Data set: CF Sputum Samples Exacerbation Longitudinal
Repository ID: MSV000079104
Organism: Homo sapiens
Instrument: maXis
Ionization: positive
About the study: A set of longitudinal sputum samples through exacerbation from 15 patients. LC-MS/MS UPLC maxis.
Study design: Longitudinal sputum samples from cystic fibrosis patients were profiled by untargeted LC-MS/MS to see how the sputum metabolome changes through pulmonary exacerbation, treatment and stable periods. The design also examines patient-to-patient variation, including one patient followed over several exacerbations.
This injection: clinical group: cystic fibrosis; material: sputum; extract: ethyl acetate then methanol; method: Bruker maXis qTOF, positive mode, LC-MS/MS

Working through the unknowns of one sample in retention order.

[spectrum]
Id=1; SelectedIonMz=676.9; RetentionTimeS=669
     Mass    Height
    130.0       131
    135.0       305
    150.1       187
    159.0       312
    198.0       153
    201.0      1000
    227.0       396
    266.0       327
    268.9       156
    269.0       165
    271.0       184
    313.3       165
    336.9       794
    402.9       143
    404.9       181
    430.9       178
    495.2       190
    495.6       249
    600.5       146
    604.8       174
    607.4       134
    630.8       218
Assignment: Reads as inorganic or metal-containing ion. Estimated probability 0.65.

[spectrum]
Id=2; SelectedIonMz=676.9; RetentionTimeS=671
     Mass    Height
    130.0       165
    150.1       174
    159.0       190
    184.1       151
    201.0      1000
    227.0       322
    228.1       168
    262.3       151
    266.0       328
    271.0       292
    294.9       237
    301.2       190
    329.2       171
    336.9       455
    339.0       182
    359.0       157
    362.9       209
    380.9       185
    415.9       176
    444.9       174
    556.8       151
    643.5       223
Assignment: Reads as inorganic or metal-containing ion. Estimated probability 0.65.

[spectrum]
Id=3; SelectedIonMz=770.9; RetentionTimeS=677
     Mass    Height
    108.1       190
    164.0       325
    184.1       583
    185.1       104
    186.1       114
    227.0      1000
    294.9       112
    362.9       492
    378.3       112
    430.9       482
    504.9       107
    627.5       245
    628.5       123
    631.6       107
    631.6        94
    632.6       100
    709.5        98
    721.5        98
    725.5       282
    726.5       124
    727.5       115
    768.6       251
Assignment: Probably not a sample metabolite as such: salt cluster ion, C11H7O18F6Na10+. This scan alone may not settle the call. Estimated probability 0.88.

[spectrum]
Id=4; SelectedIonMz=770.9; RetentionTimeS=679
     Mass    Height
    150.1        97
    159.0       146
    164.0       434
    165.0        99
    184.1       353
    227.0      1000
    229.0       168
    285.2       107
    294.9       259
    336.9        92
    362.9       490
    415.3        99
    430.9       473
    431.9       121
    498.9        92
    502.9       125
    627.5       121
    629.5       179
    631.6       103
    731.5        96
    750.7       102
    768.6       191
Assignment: Probably not a sample metabolite as such: salt cluster ion, C11H7O18F6Na10+. This scan alone may not settle the call. Estimated probability 0.88.

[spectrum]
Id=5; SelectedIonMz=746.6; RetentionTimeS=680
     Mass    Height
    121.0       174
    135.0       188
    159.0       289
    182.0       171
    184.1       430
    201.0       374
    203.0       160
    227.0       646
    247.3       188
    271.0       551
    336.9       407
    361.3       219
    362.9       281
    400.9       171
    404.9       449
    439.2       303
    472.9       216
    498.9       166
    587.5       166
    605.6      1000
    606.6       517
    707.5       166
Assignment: Ion formula probably C41H81NO8P+.

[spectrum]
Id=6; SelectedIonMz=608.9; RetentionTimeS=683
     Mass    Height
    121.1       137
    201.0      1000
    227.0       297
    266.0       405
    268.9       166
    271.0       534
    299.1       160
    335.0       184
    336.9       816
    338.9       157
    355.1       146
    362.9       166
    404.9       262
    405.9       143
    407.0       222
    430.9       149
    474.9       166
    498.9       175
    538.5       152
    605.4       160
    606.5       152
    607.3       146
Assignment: Reads as inorganic or metal-containing ion. Estimated probability 0.65.

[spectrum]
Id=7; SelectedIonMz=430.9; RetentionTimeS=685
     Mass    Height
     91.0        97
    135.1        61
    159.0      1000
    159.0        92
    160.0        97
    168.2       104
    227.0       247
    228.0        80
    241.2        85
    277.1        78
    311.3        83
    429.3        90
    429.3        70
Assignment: Reads as inorganic or metal-containing ion. Estimated probability 0.80.

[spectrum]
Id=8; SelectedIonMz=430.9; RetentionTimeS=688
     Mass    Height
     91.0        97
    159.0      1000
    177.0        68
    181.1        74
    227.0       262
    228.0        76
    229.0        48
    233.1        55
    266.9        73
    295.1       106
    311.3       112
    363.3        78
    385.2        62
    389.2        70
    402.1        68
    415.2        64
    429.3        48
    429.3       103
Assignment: Reads as inorganic or metal-containing ion. Estimated probability 0.80.

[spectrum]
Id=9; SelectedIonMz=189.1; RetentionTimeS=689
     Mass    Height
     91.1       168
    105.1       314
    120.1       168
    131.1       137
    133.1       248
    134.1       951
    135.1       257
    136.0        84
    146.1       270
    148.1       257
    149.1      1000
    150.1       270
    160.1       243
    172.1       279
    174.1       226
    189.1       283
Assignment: Ion formula probably C12H17N2+. This scan alone may not settle the call.

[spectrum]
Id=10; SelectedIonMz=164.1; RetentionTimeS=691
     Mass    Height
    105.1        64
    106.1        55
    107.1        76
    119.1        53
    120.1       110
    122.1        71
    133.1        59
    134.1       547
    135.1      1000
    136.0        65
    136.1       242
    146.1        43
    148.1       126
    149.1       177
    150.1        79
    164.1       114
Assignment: Ion C11H18N+, likely [M+H]+ of C11H17N; structure open.

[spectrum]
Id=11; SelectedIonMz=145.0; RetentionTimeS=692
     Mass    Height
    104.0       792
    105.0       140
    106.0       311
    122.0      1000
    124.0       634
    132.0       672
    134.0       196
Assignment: Reads as inorganic or metal-containing ion. Estimated probability 0.80.

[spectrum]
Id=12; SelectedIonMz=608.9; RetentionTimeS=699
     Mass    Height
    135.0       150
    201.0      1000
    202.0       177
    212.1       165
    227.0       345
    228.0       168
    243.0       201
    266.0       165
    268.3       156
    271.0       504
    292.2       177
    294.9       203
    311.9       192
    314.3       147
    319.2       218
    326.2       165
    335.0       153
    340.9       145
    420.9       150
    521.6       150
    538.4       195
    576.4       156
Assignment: Reads as inorganic or metal-containing ion. Estimated probability 0.65.

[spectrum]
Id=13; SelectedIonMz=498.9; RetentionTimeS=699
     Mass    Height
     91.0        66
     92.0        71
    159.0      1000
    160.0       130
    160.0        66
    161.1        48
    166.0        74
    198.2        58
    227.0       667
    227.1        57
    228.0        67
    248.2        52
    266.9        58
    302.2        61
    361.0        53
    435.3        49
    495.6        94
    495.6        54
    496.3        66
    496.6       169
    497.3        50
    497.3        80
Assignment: Reads as inorganic or metal-containing ion. Estimated probability 0.65.

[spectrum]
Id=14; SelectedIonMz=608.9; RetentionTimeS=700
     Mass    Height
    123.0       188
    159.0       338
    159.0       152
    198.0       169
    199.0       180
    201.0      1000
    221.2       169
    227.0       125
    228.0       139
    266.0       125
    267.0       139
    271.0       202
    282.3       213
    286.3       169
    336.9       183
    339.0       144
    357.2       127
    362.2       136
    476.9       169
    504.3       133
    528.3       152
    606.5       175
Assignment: Reads as inorganic or metal-containing ion. Estimated probability 0.65.

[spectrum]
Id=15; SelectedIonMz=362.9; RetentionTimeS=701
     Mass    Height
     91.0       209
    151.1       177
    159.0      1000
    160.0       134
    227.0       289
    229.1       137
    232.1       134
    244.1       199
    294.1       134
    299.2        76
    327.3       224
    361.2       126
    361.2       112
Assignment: Reads as inorganic or metal-containing ion. This scan alone may not settle the call. Estimated probability 0.74.
